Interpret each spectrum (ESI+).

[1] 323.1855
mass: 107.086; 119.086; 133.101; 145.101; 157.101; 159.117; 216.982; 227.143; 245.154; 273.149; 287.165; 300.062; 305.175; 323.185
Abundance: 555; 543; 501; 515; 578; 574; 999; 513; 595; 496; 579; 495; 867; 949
assignment: C8H11+; C9H11+; C10H13+ (C8H14O5 lost); C11H13+ (C7H14O5 lost); C12H13+ (C6H14O5 lost); C12H15+ (C6H12O5 lost); -; C16H19O+ (C2H8O4 lost); C16H21O2+ (C2H6O3 lost); C17H21O3+ (CH6O2 lost); C18H23O3+ (2 H2O lost); -; C18H25O4+ (H2O lost); C18H27O5+ precursor
ID: C18H27O5+; most likely C18H26O5 as [M+H]+. No structure assigned. Retention 484 s.
Ranked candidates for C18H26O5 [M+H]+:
COC(=O)C12CC3(C)CC(O)(C1)CC(C(C)=C(C)C(=O)O)(C3)C2 0.06
COC12CCC3(CO1)C1CCCC(O)C1CC1OC(=O)C2(C)C13 0.04
CC=CCC1C(=O)OC2OC3(C)CCC4C(C)CCC1C24OO3 0.04
other 0.86

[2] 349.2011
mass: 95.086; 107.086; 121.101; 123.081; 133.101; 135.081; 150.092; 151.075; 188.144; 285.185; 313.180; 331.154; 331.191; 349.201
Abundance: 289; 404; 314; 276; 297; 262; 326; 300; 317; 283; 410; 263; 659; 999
assignment: C7H11+; C8H11+; C9H13+; C8H11O+; C10H13+; C9H11O+; -; C9H11O2+ (C11H18O3 lost); -; C19H25O2+ (CH2O2 + H2O lost); C20H25O3+ (2 H2O lost); -; C20H27O4+ (H2O lost); C20H29O5+ precursor
ID: C20H29O5+; most likely C20H28O5 as [M+H]+. No structure assigned. Retention 485 s.
Ranked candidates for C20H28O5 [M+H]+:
CC1=CC2C(C(O)C(O)C(C)=CC34OC3(CC(C)C4O)C1=O)C2(C)C 0.04
CC(C)C12C=C3C(O)CC4C5(C)CCC(OC5=O)C4(C)C3(CC1)OO2 0.04
Trichoaurantianolide C, C=C1COC2C3C(=O)CC(C(C)C)C3(C)CC(O)C3(C)CC(=O)OC123 0.03
other 0.89

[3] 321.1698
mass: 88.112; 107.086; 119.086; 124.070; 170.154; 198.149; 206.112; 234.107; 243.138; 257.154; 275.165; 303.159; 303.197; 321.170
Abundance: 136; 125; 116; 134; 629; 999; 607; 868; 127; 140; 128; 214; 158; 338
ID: Composition C18H25O5+; not identified further. A better scan would help confirm this. Much of the strong signal is not assigned to this ion. Retention 488 s.

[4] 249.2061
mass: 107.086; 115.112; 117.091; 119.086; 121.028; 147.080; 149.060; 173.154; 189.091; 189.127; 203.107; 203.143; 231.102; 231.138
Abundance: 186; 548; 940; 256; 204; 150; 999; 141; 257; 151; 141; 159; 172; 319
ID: C13H29O4+; most likely C13H28O4 as [M+H]+. No structure assigned. Retention 489 s.

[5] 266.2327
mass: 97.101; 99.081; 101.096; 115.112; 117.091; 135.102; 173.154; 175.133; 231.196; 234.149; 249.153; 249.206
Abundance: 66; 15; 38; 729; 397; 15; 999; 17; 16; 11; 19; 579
assignment: C7H13+ (C6H19NO4 lost); -; -; C7H15O+ (*C(C)COCCCC); C6H13O2+ (*CC(C)OCC(C)O); -; C10H21O2+ (*C(C)COC(C)COCCCC); -; -; -; -; C13H29O4+ (NH3 lost)
ID: [M+NH4]+ of C13H28O4, probably Tri(propylene glycol) butyl ether, CCCCOCC(C)OCC(C)OCC(C)O. Likely class: Organooxygen compounds. Retention 492 s.
Ranked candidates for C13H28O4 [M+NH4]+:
Tri(propylene glycol) butyl ether, CCCCOCC(C)OCC(C)OCC(C)O 0.71
3-[3-(3-butoxypropoxy)propoxy]propan-1-ol, CCCCOCCCOCCCOCCCO 0.08
other 0.21

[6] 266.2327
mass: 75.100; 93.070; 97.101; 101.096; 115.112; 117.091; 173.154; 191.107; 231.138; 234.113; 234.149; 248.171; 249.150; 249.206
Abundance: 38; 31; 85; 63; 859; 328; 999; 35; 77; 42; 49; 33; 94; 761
assignment: -; -; C7H13+ (C6H19NO4 lost); C6H13O+ (C7H19NO3 lost); C7H15O+ (C6H17NO3 lost); C6H13O2+ (C7H19NO2 lost); C10H21O2+ (C3H11NO2 lost); -; -; -; -; -; -; C13H29O4+ (NH3 lost)
ID: [M+NH4]+ of C13H28O4; best candidate, uncertain: Tri(propylene glycol) butyl ether, CCCCOCC(C)OCC(C)OCC(C)O. Likely class: Organooxygen compounds. Retention 498 s.
Ranked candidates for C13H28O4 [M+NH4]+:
Tri(propylene glycol) butyl ether, CCCCOCC(C)OCC(C)OCC(C)O 0.69
3-[3-(3-butoxypropoxy)propoxy]propan-1-ol, CCCCOCCCOCCCOCCCO 0.08
other 0.23

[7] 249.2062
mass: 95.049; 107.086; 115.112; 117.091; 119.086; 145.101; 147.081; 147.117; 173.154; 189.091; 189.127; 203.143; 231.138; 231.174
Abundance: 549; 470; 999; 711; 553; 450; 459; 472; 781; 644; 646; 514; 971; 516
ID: Tentative composition C13H29O4+. A better scan would help confirm this. Retention 501 s.

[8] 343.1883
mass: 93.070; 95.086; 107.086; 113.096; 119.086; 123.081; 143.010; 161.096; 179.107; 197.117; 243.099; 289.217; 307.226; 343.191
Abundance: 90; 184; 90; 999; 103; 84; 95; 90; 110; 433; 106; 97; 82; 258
assignment: C7H9+; C7H11+; C8H11+; C7H13O+; C9H11+; C8H11O+; C2H8O5P+; C11H13O+ (C3H19O6P lost); C11H15O2+ (C3H17O5P lost); C11H17O3+ (C3H15O4P lost); C8H20O6P+ (C6H12O lost); -; -; C14H32O7P+ precursor
ID: Tentative composition C14H32O7P+. Retention 504 s.

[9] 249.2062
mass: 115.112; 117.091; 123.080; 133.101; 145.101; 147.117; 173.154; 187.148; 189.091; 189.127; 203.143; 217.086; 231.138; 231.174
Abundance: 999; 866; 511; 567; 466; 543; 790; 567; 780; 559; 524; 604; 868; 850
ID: C13H29O4+; most likely C13H28O4 as [M+H]+. No structure assigned. Retention 510 s.

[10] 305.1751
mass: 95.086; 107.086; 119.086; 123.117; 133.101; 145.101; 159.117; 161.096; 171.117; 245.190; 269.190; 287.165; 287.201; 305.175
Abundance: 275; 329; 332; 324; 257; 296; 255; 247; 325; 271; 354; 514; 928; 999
assignment: C7H11+; C8H11+ (C10H14O4 lost); C9H11+ (C9H14O4 lost); C9H15+ (C9H10O4 lost); C10H13+ (C8H12O4 lost); C11H13+ (C7H12O4 lost); C12H15+ (C6H10O4 lost); C11H13O+ (C7H12O3 lost); C13H15+ (C5H10O4 lost); -; -; C18H23O3+ (H2O lost); -; C18H25O4+ precursor
ID: Composition C18H25O4+; not identified further. Retention 511 s.

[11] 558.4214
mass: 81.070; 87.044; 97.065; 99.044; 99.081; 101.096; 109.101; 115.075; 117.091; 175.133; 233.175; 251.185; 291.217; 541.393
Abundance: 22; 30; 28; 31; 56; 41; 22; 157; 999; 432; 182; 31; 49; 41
assignment: -; -; -; -; C6H11O+; C6H13O+; -; C6H11O2+; C6H13O2+; C9H19O3+; C12H25O4+; -; C15H31O5+; C27H57O10+ (NH3 lost)
ID: [M+NH4]+ of C27H56O10; best candidate, uncertain: PPG (9), CC(O)COC(C)COC(C)COC(C)COC(C)COC(C)COC(C)COC(C)COC(C)CO. Likely class: Organooxygen compounds. Retention 519 s.
Ranked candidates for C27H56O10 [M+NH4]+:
PPG (9), CC(O)COC(C)COC(C)COC(C)COC(C)COC(C)COC(C)COC(C)COC(C)CO 0.66
other 0.34

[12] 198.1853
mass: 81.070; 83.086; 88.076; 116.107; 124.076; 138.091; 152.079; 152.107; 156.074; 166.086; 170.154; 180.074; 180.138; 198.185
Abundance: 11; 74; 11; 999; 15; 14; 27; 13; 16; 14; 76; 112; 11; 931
assignment: -; C6H11+ (C6H13NO lost); -; C6H14NO+ (C6H10 lost); -; -; -; -; -; -; C10H20NO+ (C2H4 lost); -; -; C12H24NO+ precursor
ID: [M+H]+ of C12H23NO; best candidate, uncertain: N-cyclohexylhexanamide, CCCCCC(=O)NC1CCCCC1. Retention 540 s.
Ranked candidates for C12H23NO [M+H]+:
N-cyclohexylhexanamide, CCCCCC(=O)NC1CCCCC1 0.58
other 0.42

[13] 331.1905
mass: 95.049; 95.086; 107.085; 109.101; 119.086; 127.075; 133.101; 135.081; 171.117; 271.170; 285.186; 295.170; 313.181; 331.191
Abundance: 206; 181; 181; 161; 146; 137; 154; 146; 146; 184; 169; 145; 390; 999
assignment: C6H7O+; C7H11+; C8H11+; C8H13+; C9H11+; C7H11O2+; C10H13+ (C10H14O4 lost); C9H11O+ (C11H16O3 lost); C13H15+ (C7H12O4 lost); C18H23O2+ (C2H4O2 lost); -; C20H23O2+ (2 H2O lost); -; C20H27O4+ precursor
ID: Composition C20H27O4+; not identified further. Retention 541 s.

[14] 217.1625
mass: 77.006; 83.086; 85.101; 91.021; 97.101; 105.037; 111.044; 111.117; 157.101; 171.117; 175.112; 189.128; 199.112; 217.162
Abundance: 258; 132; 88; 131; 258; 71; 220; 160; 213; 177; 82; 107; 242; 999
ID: Tentative composition C12H25OS+. Retention 543 s.

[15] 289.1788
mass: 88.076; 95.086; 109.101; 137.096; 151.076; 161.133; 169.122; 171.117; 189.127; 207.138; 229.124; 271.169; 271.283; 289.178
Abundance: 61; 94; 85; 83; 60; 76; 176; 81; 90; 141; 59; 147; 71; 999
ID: Mass differences fit H2O to 271.169. Fragments with one fitting formula: 171.117 C13H15+, 169.122 C10H17O2+, 161.133 C12H17+, 151.076 C9H11O2+, 137.096 C9H13O+, 109.101 C8H13+, 95.086 C7H11+, 88.076 C4H10NO+. Retention 547 s.

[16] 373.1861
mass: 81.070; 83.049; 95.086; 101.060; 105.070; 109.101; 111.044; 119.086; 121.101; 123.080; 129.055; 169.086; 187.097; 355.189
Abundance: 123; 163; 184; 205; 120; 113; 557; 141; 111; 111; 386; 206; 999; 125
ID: Possibly a dimer of the ion at 187.097. Tentative formulas, best first: C18H29O8+ (92% of fragment height). Under C18H29O8+: assigned ions: 187.097 C9H15O4+, 169.086 C9H13O3+, 129.055 C6H9O3+, 123.080 C8H11O+, 121.101 C9H13+, 119.086 C9H11+, 111.044 C6H7O2+, 109.101 C8H13+, 105.070 C8H9+, 101.060 C5H9O2+, 95.086 C7H11+, 83.049 C5H7O+, 81.070 C6H9+. Retention 554 s.

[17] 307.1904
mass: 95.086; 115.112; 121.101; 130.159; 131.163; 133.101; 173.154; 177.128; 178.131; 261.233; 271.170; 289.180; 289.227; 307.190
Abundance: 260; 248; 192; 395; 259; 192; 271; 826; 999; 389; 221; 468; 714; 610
assignment: C7H11+; C7H15O+ (C11H12O3 lost); C9H13+ (C9H14O4 lost); -; -; C10H13+ (C8H14O4 lost); C10H21O2+ (C8H6O2 lost); C12H17O+ (C6H10O3 lost); -; -; C18H23O2+ (2 H2O lost); C18H25O3+ (H2O lost); -; C18H27O4+ precursor
ID: Composition C18H27O4+; not identified further. Retention 558 s.

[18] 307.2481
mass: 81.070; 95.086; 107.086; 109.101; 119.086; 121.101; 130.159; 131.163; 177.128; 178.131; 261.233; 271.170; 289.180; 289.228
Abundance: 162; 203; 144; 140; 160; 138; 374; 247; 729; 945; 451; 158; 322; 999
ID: Tentative composition C16H35O5+. A better scan would help confirm this. Much of the strong signal is not assigned to this ion. Retention 559 s.

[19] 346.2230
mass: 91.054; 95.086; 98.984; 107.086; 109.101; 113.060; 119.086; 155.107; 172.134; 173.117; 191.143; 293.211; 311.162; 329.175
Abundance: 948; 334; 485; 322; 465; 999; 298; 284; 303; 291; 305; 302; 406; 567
assignment: C7H7+; C7H11+; -; C8H11+; C8H13+; C6H9O2+; C9H11+; C9H15O2+ (C8H17NO4 lost); C9H18NO2+ (C8H14O4 lost); C9H17O3+ (C8H15NO3 lost); -; -; -; -
ID: Composition C17H32NO6+; not identified further. A better scan would help confirm this. Retention 563 s.

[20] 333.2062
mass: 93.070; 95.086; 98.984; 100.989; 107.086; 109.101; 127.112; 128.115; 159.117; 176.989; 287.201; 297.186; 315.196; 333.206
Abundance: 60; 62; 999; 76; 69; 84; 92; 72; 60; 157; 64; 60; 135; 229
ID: Composition C20H29O4+; not identified further. Much of the strong signal is not assigned to this ion. Retention 564 s.

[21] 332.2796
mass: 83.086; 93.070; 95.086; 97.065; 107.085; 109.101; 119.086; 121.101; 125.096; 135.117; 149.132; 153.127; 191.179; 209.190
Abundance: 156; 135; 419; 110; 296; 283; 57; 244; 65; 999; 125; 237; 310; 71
assignment: C6H11+; C7H9+; C7H11+; C6H9O+; C8H11+; C8H13+; C9H11+; C9H13+; C8H13O+; C10H15+ (C8H23NO4 lost); C11H17+ (C7H21NO4 lost); C10H17O+ (C8H21NO3 lost); -; -
ID: C18H38NO4+; most likely C18H34O4 as [M+NH4]+. No structure assigned. Retention 584 s.
Ranked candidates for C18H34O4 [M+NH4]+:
CC(C)CC(C)(C#CC(C)(CC(C)C)OCCO)OCCO 0.29
other 0.71

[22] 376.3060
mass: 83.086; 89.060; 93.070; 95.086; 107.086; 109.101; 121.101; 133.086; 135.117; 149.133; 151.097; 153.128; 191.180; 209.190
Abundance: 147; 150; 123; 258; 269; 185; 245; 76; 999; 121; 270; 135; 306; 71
assignment: C6H11+; -; C7H9+; C7H11+; C8H11+; C8H13+; C9H13+; -; C10H15+; C11H17+; C6H15O4+; C10H17O+; C14H23+ (C6H19NO5 lost); -
ID: C20H42NO5+; most likely C20H38O5 as [M+NH4]+. No structure assigned. Retention 592 s.

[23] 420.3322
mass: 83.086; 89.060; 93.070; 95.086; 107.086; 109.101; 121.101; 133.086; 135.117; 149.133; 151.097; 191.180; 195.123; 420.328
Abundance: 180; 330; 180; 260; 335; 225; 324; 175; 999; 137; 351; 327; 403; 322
assignment: C6H11+; -; C7H9+; C7H11+; C8H11+; C8H13+; C9H13+; -; C10H15+; C11H17+; C6H15O4+; C14H23+; C8H19O5+; C22H46NO6+ precursor
ID: C22H46NO6+; most likely C22H42O6 as [M+NH4]+. No structure assigned. Retention 594 s.

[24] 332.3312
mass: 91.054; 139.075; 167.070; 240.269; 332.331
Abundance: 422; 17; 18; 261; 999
assignment: C7H7+; -; -; C16H34N+ (C7H8 lost); C23H42N+ precursor
ID: [M]+ of C23H42N; a weak lead is Benzyl-dimethyl-tetradecylammonium, CCCCCCCCCCCCCC[N+](C)(C)Cc1ccccc1 or something close to it. Likely class: Benzene and substituted derivatives. Retention 610 s.
Ranked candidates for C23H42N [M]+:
Benzyl-dimethyl-tetradecylammonium, CCCCCCCCCCCCCC[N+](C)(C)Cc1ccccc1 0.32
other 0.68

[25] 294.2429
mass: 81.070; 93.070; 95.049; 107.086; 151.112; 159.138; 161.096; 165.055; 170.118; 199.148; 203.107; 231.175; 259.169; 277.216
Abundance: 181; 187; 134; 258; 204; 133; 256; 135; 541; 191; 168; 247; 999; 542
assignment: C6H9+; C7H9+; C6H7O+ (C12H25NO lost); C8H11+ (C10H21NO2 lost); C10H15O+ (C8H17NO lost); C9H19O2+ (C9H13N lost); C11H13O+ (C7H19NO lost); -; C9H16NO2+ (C9H16 lost); C15H19+ (C3H13NO2 lost); -; C16H23O+ (C2H9NO lost); -; C18H29O2+ (NH3 lost)
ID: Composition C18H32NO2+; not identified further. Retention 611 s.

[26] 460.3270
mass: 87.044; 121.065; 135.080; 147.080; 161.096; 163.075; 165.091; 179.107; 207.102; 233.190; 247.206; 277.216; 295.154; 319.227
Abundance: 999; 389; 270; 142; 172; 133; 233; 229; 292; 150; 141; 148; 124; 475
assignment: C4H7O2+; C8H9O+; C9H11O+; C10H11O+; C11H13O+; C10H11O2+; C10H13O2+; C11H15O2+; C12H15O3+; C16H25O+; C17H27O+; -; -; -
ID: C24H46NO7+; most likely C24H42O7 as [M+NH4]+. No structure assigned. Retention 612 s.

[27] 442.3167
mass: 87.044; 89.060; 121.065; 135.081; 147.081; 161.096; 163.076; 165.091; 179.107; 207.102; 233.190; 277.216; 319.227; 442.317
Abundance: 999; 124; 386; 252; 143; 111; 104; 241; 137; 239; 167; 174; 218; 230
assignment: C4H7O2+; -; C8H9O+; C9H11O+; C10H11O+; C11H13O+; C10H11O2+; C10H13O2+; C11H15O2+; C12H15O3+; C16H25O+; C18H29O2+ (C6H15NO4 lost); -; C24H44NO6+ precursor
ID: C24H44NO6+; most likely C24H40O6 as [M+NH4]+. No structure assigned. A better scan would help confirm this. Retention 614 s.

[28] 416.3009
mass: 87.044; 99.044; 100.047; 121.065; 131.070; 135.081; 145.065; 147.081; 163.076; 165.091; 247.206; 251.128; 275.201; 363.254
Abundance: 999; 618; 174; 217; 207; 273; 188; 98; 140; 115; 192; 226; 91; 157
assignment: C4H7O2+; C5H7O2+; -; C8H9O+; C6H11O3+; C9H11O+; C10H9O+; C10H11O+; C10H11O2+; C10H13O2+; -; -; -; C22H35O4+ (2 H2O + NH3 lost)
ID: Tentative composition C22H42NO6+. Retention 618 s.

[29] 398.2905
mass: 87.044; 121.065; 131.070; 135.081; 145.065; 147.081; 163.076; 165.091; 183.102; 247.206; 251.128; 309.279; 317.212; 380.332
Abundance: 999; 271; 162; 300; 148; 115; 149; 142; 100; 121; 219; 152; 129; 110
assignment: C4H7O2+; C8H9O+; C6H11O3+; C9H11O+; C10H9O+; C10H11O+; C10H11O2+; C10H13O2+; C10H15O3+; C17H27O+ (C5H13NO4 lost); -; C20H37O2+ (C2H3NO3 lost); C20H29O3+ (C2H11NO2 lost); -
ID: C22H40NO5+; most likely C22H36O5 as [M+NH4]+. No structure assigned. Retention 618 s.

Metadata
Source given for the study: environmental samples
Instrument: Q Exactive
Study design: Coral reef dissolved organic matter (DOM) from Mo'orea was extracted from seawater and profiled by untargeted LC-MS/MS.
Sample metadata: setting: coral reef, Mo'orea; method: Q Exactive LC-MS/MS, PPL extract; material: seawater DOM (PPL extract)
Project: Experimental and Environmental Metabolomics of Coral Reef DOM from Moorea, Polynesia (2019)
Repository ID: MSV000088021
